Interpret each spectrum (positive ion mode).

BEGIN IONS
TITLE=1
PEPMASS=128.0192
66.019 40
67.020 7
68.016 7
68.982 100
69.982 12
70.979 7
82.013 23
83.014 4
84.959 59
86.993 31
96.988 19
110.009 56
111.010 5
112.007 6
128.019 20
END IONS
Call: Likely magnesium adduct ion: MgC3H6NO3+. Retention time: 1.0 min.

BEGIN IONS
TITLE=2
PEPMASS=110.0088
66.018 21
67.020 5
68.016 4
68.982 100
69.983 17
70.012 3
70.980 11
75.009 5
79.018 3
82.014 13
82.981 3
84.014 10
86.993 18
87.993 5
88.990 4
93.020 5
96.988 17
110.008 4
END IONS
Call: Likely magnesium adduct ion: MgC3H4NO2+. Retention time: 1.1 min.

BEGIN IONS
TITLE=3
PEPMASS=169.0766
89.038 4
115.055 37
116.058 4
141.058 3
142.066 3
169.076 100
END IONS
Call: Tentatively Norharman, c1ccc2c(c1)[nH]c1cnccc12 (C11H8N2, [M+H]+). Class: Indoles and derivatives. Retention time: 7.6 min.
Fragment ions: 89.038 C7H5+ (C4H4N2 lost); 115.055 C9H7+ (C2H2N2 lost); 142.066 C10H8N+ (HCN lost); 169.076 C11H9N2+ (precursor)
Structure candidates for C11H8N2 [M+H]+, most likely first: Norharman, c1ccc2c(c1)[nH]c1cnccc12: 0.59; 5-Carboline, c1ccc2c(c1)[nH]c1ccncc12: 0.05; something else: 0.36

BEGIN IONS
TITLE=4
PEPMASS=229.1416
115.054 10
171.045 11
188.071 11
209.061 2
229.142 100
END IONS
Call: Ion formula C10H22NaO4+; adduct and structure open. Another ion of the same compound would help confirm this. Retention time: 9.2 min.

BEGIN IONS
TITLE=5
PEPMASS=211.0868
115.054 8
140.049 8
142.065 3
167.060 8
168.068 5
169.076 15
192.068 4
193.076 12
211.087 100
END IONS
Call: Tentatively 1-acetyl beta carboline, CC(=O)c1nccc2c1[nH]c1ccccc12 or a related isomer (C13H10N2O, [M+H]+). This scan alone may not settle the call. Retention time: 11.9 min.
Fragment ions: 115.054 C9H7+ (C4H4N2O lost); 140.049 C10H6N+ (C3H5NO lost); 142.065 C10H8N+ (C3H3NO lost); 167.060 C11H7N2+ (C2H4O lost); 168.068 C11H8N2+•; 169.076 C11H9N2+ (C2H2O lost); 192.068 C13H8N2+•; 193.076 C13H9N2+ (H2O lost); 211.087 C13H11N2O+ (precursor)
Structure candidates for C13H10N2O [M+H]+, most likely first: 1-acetyl beta carboline, CC(=O)c1nccc2c1[nH]c1ccccc12: 0.43; 1-(1H-perimidin-2-yl)ethanone, CC(=O)C1=Nc2cccc3cccc(c23)N1: 0.05; 1-(9H-pyrido[3,4-b]indol-4-yl)ethanone, CC(=O)c1cncc2[nH]c3ccccc3c12: 0.03; something else: 0.49

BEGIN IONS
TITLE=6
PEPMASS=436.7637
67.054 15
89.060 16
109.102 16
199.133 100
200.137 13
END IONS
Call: Small ions: 109.102 C8H13+, 89.060 C4H9O2+, 67.054 C5H7+. No confident formula. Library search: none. Retention time: 12.2 min.

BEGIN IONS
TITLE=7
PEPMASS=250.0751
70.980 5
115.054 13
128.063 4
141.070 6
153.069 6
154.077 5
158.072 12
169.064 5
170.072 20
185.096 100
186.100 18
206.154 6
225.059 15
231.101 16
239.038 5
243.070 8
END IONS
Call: Likely calcium adduct ion: CaC11H16NO3+. Retention time: 12.3 min.

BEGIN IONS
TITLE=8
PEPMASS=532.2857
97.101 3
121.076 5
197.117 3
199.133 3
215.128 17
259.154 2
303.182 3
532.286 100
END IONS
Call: Small ions: 121.076 C7H9N2+, 97.101 C7H13+. No confident formula. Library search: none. Retention time: 13.3 min.

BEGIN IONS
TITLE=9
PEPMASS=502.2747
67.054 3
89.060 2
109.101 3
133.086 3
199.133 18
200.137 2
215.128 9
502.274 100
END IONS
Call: Small ions: 109.101 C8H13+, 89.060 C4H9O2+, 67.054 C5H7+. No confident formula. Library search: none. Retention time: 13.9 min.

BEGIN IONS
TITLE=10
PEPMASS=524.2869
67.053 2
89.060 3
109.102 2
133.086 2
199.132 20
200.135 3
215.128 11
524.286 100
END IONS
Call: Formula candidates: C27H42NO9+ (score 0.52, explains 89%). If C27H42NO9+: main product ions: 215.128 C11H19O4+, 199.132 C11H19O3+, 133.086 C6H13O3+, 109.102 C8H13+, 89.060 C4H9O2+, 67.053 C5H7+. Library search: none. Retention time: 13.9 min.

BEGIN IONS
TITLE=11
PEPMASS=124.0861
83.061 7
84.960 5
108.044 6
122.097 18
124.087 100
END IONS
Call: Tentative composition C6H10N3+. Retention time: 14.8 min.

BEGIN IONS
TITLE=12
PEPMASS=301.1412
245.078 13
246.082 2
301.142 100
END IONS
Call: Ion C16H22NaO4+, likely [M+Na]+ of C16H22O4; structure open. This scan alone may not settle the call. Retention time: 16.1 min.
Fragment ions: 245.078 C12H14NaO4+ (C4H8 lost); 301.142 C16H22NaO4+ (precursor)
Structure candidates for C16H22O4 [M+Na]+, most likely first: Dibutyl phthalate, CCCCOC(=O)c1ccccc1C(=O)OCCCC: 0.30; Diisobutyl phthalate, CC(C)COC(=O)c1ccccc1C(=O)OCC(C)C: 0.17; Butyl isobutyl phthalate, CCCCOC(=O)c1ccccc1C(=O)OCC(C)C: 0.04; something else: 0.49

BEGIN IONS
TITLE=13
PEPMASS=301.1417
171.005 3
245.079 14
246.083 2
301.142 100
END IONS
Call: Likely Dibutyl phthalate, CCCCOC(=O)c1ccccc1C(=O)OCCCC or a close isomer (C16H22O4, [M+Na]+). Class: Benzene and substituted derivatives. Retention time: 16.1 min.
Fragment ions: 245.079 C12H14NaO4+ (C4H8 lost); 301.142 C16H22NaO4+ (precursor)
Structure candidates for C16H22O4 [M+Na]+, most likely first: Dibutyl phthalate, CCCCOC(=O)c1ccccc1C(=O)OCCCC: 0.74; Diisobutyl phthalate, CC(C)COC(=O)c1ccccc1C(=O)OCC(C)C: 0.09; something else: 0.17

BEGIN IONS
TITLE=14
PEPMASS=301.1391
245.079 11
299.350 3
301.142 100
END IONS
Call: Tentatively Dibutyl phthalate, CCCCOC(=O)c1ccccc1C(=O)OCCCC or a related isomer (C16H22O4, [M+Na]+). Class: Benzene and substituted derivatives. This scan alone may not settle the call. Retention time: 16.1 min.
Fragment ions: 245.079 C12H14NaO4+ (C4H8 lost); 301.142 C16H22NaO4+ (precursor)
Structure candidates for C16H22O4 [M+Na]+, most likely first: Dibutyl phthalate, CCCCOC(=O)c1ccccc1C(=O)OCCCC: 0.68; Diisobutyl phthalate, CC(C)COC(=O)c1ccccc1C(=O)OCC(C)C: 0.08; something else: 0.24

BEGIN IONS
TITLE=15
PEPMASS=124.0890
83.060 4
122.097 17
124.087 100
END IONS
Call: Tentative composition C6H10N3+. Retention time: 16.9 min.

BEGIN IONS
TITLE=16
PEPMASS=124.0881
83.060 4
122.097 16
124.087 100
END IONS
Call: Tentative composition C6H10N3+. Retention time: 17.9 min.

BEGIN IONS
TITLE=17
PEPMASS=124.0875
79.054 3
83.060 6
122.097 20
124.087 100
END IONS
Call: Tentative composition C6H10N3+. Retention time: 18.6 min.

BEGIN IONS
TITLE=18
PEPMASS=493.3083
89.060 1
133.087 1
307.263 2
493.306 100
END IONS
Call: Tentative composition C30H41N2O4+. This scan alone may not settle the call. Retention time: 19.0 min.
Fragment ions: 307.263 C20H35O2+; 493.306 C30H41N2O4+ (precursor)

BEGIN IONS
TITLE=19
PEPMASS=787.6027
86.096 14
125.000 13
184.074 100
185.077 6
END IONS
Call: Tentative composition C44H85NO8P+. The selected precursor is its M+1 isotope peak. Retention time: 19.0 min.

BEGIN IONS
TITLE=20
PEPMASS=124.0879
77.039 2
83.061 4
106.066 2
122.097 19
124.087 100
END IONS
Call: Tentative composition C6H10N3+. Retention time: 19.4 min.

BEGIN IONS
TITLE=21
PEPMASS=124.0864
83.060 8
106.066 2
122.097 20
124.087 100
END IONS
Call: Tentative composition C6H10N3+. This scan alone may not settle the call. Retention time: 19.6 min.

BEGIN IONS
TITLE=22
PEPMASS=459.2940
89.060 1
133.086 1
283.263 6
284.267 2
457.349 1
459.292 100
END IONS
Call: Precursor loses C6H8O6 to 283.263. Small ions: 89.060 C4H9O2+. No confident formula. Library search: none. Retention time: 19.8 min.

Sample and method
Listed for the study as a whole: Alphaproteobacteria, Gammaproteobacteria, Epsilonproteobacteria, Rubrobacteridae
MS platform: maXis
Method: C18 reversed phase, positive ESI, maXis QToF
Material: bacterial cells
Extract: acetone extract of biomass
Data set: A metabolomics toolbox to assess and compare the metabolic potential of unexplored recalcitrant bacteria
